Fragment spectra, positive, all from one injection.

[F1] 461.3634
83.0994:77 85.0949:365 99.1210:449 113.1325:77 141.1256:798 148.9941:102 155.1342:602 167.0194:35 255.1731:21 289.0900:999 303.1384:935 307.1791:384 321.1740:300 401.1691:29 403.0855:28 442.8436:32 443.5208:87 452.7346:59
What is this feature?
The ion is C29H49O4+. A better scan would help confirm this. Some main peaks are unassigned, so the spectrum may be mixed. tR 20.8 min.

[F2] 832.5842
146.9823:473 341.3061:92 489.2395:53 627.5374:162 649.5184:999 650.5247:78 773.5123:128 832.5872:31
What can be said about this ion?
A weak lead: PC 38:4, C46H84NO8P, [M+Na]+. tR 20.5 min.
Annotated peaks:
- 832.5872: C46H84NNaO8P+ precursor
- 773.5123: C43H75NaO8P+ loss of C3H9N
- 627.5374: C41H71O4+
- 489.2395: C25H39NaO6P+
- 341.3061: C21H41O3+
- 146.9823: C2H5NaO4P+

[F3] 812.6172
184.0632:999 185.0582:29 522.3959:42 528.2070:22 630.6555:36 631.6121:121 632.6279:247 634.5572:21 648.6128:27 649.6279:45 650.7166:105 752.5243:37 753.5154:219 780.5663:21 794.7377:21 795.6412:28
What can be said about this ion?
The ion is C46H87NO8P+. A better scan would help confirm this. tR 20.8 min.

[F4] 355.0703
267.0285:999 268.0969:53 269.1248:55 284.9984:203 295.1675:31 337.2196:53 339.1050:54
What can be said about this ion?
Likely siloxane background ion. A better scan would help confirm this. tR 20.4 min.

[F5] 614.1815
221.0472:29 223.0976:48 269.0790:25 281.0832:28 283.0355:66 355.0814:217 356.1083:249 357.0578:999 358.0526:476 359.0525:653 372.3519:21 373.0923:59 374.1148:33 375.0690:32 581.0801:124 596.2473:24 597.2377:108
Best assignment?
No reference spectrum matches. Formula candidates: C29H32N3O10S+, score 0.18. tR 20.4 min.

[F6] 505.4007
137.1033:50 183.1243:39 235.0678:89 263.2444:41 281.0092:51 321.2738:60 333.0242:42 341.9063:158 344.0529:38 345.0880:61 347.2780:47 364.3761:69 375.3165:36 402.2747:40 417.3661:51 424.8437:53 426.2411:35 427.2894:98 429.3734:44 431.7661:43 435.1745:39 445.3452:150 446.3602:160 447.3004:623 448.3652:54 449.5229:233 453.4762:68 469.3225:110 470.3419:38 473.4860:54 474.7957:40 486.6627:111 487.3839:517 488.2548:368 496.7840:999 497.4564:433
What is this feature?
Ion formula probably C30H53N2O4+. A better scan would help confirm this. tR 20.6 min.

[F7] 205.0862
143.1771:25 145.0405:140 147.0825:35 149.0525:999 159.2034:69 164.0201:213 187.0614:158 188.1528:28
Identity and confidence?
The ion is C12H13O3+. A better scan would help confirm this. Some main peaks are unassigned, so the spectrum may be mixed. tR 20.8 min.

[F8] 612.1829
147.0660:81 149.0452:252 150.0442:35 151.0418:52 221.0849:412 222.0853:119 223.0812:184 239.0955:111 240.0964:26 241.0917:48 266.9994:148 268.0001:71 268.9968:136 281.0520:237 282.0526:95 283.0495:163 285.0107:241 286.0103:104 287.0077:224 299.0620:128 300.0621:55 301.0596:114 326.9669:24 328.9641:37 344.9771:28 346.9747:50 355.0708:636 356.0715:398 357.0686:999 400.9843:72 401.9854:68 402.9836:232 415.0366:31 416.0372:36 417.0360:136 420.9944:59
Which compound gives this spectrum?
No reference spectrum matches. No confident formula. Fragments with one fitting formula: 149.0452 C5H9O5+, 147.0660 C6H11O4+. tR 20.3 min.

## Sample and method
Acquired on: LTQ Velos ETD
Preparation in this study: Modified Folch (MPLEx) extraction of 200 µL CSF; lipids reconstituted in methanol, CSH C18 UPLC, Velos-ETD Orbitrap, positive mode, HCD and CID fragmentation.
Method: lipidomics LC-MS/MS positive mode
Run type: pooled QC
Title: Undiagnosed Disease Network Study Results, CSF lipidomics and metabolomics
